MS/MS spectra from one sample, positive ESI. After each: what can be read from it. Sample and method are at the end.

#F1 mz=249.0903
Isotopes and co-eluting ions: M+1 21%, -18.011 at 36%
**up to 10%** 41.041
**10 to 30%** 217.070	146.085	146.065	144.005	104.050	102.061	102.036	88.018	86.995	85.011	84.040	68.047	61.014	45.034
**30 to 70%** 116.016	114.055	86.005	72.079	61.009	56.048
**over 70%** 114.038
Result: Tentative composition C9H17N2O4S+. Likely class: Carboxylic acids and derivatives. A better scan would help confirm this. Estimated probability 0.72. Observed at 3.7 min.
Annotated peaks: 45.034 C2H5O+; 72.079 C4H10N+; 85.011 C4H5S+; 86.005 C3H4NS+; 102.036 C4H8NS+; 104.050 C7H6N+; 114.055 C5H8NO2+; 116.016 C4H6NOS+
Ranked candidates for C9H16N2O4S [M+H]+: 11% 2-[(2-acetamidoacetyl)amino]-4-methylsulfanylbutanoic acid, CSCCC(NC(=O)CNC(C)=O)C(=O)O; 3% CSCCC(NC(=O)C(N)C(C)=O)C(=O)O (in silico); 86% something else

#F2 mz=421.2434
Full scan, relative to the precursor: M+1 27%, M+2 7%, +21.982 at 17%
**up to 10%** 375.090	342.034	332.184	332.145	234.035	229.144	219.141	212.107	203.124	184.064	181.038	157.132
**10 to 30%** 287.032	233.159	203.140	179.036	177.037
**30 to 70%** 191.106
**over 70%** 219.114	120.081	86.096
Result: Tentative composition C21H33N4O5+. Estimated probability 0.70. Observed at 3.7 min.
Annotated peaks: 86.096 C5H12N+; 120.081 C8H10N+; 157.132 C8H17N2O+; 191.106 C12H15O2+; 203.140 C9H19N2O3+; 212.107 C14H14NO+; 219.114 C12H15N2O2+; 233.159 C9H21N4O3+; 332.184 C19H26NO4+ (loss of C2H7N3O)
Ranked candidates for C21H32N4O5 [M+H]+: 7% CC(C)CC(NC(=O)C(C)NC(=O)C(N)Cc1ccccc1)C(=O)NC(C)C(=O)O (in silico); 3% CC(C)CC(NC(=O)C(C)NC(=O)C(C)NC(=O)C(N)Cc1ccccc1)C(=O)O (in silico); 90% something else

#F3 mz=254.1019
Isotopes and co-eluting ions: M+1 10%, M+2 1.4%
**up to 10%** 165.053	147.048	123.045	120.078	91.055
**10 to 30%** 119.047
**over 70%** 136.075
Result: Tentatively N-Lactoyl-tyrosine (N-Lac-Tyr), CC(O)C(=O)NC(Cc1ccc(O)cc1)C(=O)O (C12H15NO5, [M+H]+). Estimated probability 0.67. Observed at 3.7 min.
Annotated peaks: 91.055 C7H7+; 136.075 C8H10NO+
Ranked candidates for C12H15NO5 [M+H]+: 67% N-Lactoyl-tyrosine (N-Lac-Tyr), CC(O)C(=O)NC(Cc1ccc(O)cc1)C(=O)O; 33% something else

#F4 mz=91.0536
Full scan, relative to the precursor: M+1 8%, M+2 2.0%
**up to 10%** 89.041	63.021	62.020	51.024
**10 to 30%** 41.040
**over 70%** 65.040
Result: Composition C7H7+; not identified further. May be an in-source fragment. Much of the strong signal is not assigned to this ion. Observed at 3.7 min.

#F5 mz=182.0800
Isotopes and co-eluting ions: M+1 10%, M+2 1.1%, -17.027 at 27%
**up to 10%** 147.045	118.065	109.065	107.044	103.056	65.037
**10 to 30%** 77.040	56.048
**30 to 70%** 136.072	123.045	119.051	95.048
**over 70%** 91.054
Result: Composition C9H12NO3+; not identified further. Another ion of the same compound would help confirm this. Observed at 3.8 min.

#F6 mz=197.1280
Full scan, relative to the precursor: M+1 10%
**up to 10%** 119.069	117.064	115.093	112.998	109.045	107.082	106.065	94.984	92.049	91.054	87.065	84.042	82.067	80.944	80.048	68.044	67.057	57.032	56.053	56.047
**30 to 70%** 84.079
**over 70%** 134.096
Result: Tentative composition C10H17N2O2+. May be an in-source fragment. Estimated probability 0.90. Observed at 3.8 min.
Annotated peaks: 57.032 C3H5O+; 80.048 C5H6N+; 91.054 C7H7+; 92.049 C6H6N+; 106.065 C7H8N+ (loss of C3H9NO2); 107.082 C3H11N2O2+ (loss of C7H6); 117.064 C4H9N2O2+ (loss of C6H8); 134.096 C9H12N+ (loss of CH5NO2)

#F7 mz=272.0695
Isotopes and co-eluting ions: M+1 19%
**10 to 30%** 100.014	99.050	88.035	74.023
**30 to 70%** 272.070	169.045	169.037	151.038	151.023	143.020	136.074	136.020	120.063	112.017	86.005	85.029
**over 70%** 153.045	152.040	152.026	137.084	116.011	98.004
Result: Small ions: 85.029 C4H5O2+, 74.023 C2H4NO2+. Observed at 3.8 min.

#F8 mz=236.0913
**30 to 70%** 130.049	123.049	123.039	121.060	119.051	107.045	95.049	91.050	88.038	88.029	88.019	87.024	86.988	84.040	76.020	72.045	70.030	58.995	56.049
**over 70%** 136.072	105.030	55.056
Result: Tentative composition C12H14NO4+. Much of the strong signal is not assigned to this ion. Observed at 3.8 min.

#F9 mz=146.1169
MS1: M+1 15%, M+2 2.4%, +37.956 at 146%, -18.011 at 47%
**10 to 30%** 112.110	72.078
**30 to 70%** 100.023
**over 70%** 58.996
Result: Tentative composition C7H16NO2+. Much of the strong signal is not assigned to this ion. Observed at 3.8 min.

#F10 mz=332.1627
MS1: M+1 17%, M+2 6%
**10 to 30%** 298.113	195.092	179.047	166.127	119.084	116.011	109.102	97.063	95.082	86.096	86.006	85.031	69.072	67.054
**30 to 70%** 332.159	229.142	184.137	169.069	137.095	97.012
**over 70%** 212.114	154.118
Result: Small ions: 109.102 C8H13+, 86.096 C5H12N+. Possible markers: 86.096 (leucine or isoleucine immonium). Observed at 3.8 min.

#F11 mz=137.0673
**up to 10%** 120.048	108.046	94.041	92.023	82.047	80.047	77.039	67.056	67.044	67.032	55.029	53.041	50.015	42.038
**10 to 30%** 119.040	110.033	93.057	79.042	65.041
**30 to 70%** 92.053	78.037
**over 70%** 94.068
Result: Small ions: 55.029 C2H3N2+. Observed at 3.8 min.

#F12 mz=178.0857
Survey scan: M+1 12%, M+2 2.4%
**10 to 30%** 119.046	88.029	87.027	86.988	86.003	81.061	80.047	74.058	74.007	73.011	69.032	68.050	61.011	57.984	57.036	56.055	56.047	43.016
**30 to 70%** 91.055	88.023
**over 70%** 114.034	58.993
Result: Composition C10H12NO2+; not identified further. A better scan would help confirm this. Much of the strong signal is not assigned to this ion. Observed at 3.8 min.

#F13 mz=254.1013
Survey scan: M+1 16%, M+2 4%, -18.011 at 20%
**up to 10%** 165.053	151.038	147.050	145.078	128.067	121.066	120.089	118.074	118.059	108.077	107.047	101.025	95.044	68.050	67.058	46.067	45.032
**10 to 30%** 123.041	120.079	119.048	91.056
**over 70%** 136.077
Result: Tentative composition C12H16NO5+. Another ion of the same compound would help confirm this. Much of the strong signal is not assigned to this ion. Observed at 3.8 min.

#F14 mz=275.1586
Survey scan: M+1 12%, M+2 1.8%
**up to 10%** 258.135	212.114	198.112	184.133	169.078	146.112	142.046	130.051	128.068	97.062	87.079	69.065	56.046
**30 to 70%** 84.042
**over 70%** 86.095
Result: Ion C12H23N2O5+, likely [M+H]+ of C12H22N2O5; structure open. Much of the strong signal is not assigned to this ion. Observed at 3.8 min.

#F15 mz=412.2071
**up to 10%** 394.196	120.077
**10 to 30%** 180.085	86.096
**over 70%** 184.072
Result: Tentatively the lipid LPC 9:1;O (C17H34NO8P, [M+H]+). A better scan would help confirm this. Estimated probability 0.71. The spectrum may be mixed. Observed at 3.8 min.
Annotated peaks: 86.096 C5H12N+; 180.085 C6H14NO5+; 184.072 C5H15NO4P+; 394.196 C17H33NO7P+ (loss of H2O)

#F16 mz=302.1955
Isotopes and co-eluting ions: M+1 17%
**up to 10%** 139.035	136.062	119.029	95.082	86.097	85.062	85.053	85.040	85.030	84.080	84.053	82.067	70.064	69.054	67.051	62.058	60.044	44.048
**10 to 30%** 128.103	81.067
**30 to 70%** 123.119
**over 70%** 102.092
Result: Ion C15H28NO5+, likely [M+H]+ of C15H27NO5; structure open. A better scan would help confirm this. Estimated probability 0.81. Observed at 3.8 min.
Annotated peaks: 70.064 C4H8N+; 84.080 C5H10N+; 86.097 C5H12N+; 102.092 C5H12NO+
Ranked candidates for C15H27NO5 [M+H]+: 21% CC1(C)CC(O)CC(C)(C)N1CCOC(=O)CCC(=O)O; 15% CC1(C)CC(OC(=O)CCC(=O)O)CC(C)(C)N1CCO; 64% something else

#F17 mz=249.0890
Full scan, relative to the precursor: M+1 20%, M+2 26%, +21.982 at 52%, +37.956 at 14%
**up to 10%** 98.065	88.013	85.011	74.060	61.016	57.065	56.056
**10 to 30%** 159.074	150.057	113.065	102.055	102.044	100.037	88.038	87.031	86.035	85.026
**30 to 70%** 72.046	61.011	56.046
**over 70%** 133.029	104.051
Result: Tentative composition C9H17N2O4S+. Estimated probability 0.73. Observed at 3.8 min.
Annotated peaks: 61.011 C2H5S+; 74.060 C3H8NO+; 85.011 C4H5S+; 88.038 C3H6NO2+; 102.055 C4H8NO2+; 104.051 C4H10NS+; 133.029 C8H5O2+; 150.057 C5H12NO2S+ (loss of C4H5NO2)
Ranked candidates for C9H16N2O4S [M+H]+: 18% 2-[(2-acetamidoacetyl)amino]-4-methylsulfanylbutanoic acid, CSCCC(NC(=O)CNC(C)=O)C(=O)O; 5% CSCCC(NC(=O)C(N)C(C)=O)C(=O)O (in silico); 77% something else

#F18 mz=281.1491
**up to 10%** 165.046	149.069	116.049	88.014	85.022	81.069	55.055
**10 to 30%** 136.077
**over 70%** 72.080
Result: [M+H]+ of C14H20N2O4; probably Val-Tyr, CC(C)C(N)C(=O)NC(Cc1ccc(O)cc1)C(=O)O or a near isomer. Estimated probability 0.83. Observed at 3.8 min.
Annotated peaks: 55.055 C4H7+; 72.080 C4H10N+; 81.069 C6H9+; 116.049 C8H6N+
Ranked candidates for C14H20N2O4 [M+H]+: 83% Val-Tyr, CC(C)C(N)C(=O)NC(Cc1ccc(O)cc1)C(=O)O; 17% something else

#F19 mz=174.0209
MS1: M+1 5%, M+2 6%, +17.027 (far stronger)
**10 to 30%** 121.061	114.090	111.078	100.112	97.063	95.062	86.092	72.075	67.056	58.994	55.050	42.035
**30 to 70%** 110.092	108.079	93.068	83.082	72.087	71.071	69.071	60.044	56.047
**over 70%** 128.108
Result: Composition C6H8NO3S+; not identified further. Another ion of the same compound would help confirm this. Much of the strong signal is not assigned to this ion. Observed at 3.8 min.

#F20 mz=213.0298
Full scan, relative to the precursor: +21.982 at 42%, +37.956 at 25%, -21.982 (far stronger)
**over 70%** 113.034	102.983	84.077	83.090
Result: Ion C6H10N2NaO3S+, likely [M+Na]+ of C6H10N2O3S; structure open. Another ion of the same compound would help confirm this. Estimated probability 0.93. Observed at 3.8 min.
Annotated peaks: 113.034 C4H5N2O2+ (loss of C2H5NaOS)

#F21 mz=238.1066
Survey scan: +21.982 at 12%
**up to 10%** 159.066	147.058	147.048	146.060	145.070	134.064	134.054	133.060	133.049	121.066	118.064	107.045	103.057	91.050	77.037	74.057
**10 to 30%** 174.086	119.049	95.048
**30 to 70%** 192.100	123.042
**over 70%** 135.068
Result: Tentatively 3-(4-hydroxyphenyl)-2-(2-oxopropylamino)propanoic acid, CC(=O)CNC(Cc1ccc(O)cc1)C(=O)O (C12H15NO4, [M+H]+). Estimated probability 0.59. Observed at 3.8 min.
Annotated peaks: 95.048 C6H7O+; 118.064 C8H8N+; 119.049 C8H7O+; 123.042 C7H7O2+; 133.049 C5H9O4+; 146.060 C9H8NO+ (loss of C3H8O3); 159.066 C7H11O4+ (loss of C5H5N); 192.100 C11H14NO2+ (loss of CH2O2)
Ranked candidates for C12H15NO4 [M+H]+: 59% 3-(4-hydroxyphenyl)-2-(2-oxopropylamino)propanoic acid, CC(=O)CNC(Cc1ccc(O)cc1)C(=O)O; 41% something else

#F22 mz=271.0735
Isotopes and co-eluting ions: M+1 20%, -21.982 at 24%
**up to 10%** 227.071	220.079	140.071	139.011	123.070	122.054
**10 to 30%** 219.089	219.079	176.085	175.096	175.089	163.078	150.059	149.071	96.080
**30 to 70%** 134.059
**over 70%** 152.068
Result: Composition C11H15N2O4S+; not identified further. A better scan would help confirm this. Observed at 3.9 min.

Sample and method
Sample origin: Homo sapiens
MS platform: ABI Sciex 6600 TripleTOF
Sample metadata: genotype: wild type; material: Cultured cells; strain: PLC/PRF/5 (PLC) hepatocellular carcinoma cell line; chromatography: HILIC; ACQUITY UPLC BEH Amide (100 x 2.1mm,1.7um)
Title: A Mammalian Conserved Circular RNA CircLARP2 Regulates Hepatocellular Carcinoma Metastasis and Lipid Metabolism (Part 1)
